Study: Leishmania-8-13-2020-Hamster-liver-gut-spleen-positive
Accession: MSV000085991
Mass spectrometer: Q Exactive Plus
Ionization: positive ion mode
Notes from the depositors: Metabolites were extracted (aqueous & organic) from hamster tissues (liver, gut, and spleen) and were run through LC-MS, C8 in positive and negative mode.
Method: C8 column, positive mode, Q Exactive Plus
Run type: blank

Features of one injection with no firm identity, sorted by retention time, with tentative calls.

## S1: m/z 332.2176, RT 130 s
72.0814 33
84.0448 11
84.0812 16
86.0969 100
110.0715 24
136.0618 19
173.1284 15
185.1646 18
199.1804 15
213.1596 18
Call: Ion C15H30N3O5+, likely [M+H]+ of C15H29N3O5; structure open. This scan alone may not settle the call. Estimated probability 0.78.
Candidates for C15H29N3O5 [M+H]+, with the chance of each: 0.05 Leu-Thr-Val, CC(C)CC(N)C(=O)NC(C(=O)NC(C(=O)O)C(C)C)C(C)O; 0.05 Val-Thr-Leu, CC(C)CC(NC(=O)C(NC(=O)C(N)C(C)C)C(C)O)C(=O)O; 0.90 other
Annotated peaks: m/z 72.0814 C4H10N+; m/z 84.0448 C4H6NO+; m/z 84.0812 C5H10N+; m/z 86.0969 C5H12N+; m/z 110.0715 C5H8N3+; m/z 173.1284 C8H17N2O2+; m/z 185.1646 C10H21N2O+; m/z 199.1804 C11H23N2O+; m/z 213.1596 C11H21N2O2+

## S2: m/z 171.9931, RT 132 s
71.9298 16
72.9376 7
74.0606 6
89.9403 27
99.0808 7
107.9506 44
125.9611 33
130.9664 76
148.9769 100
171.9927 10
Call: Likely inorganic or metal-containing ion. Estimated probability 0.80.

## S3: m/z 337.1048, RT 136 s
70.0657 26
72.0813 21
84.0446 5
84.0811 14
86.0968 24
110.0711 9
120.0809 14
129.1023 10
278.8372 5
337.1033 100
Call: Small ions: 120.0809 C8H10N+, 110.0711 C5H8N3+, 86.0968 C5H12N+, 84.0811 C5H10N+, 84.0446 C4H6NO+, 72.0813 C4H10N+, 70.0657 C4H8N+. Tentative formulas, best first: C12H21N2O7S+, score 0.12; C14H18N4O4P+, score 0.11. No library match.
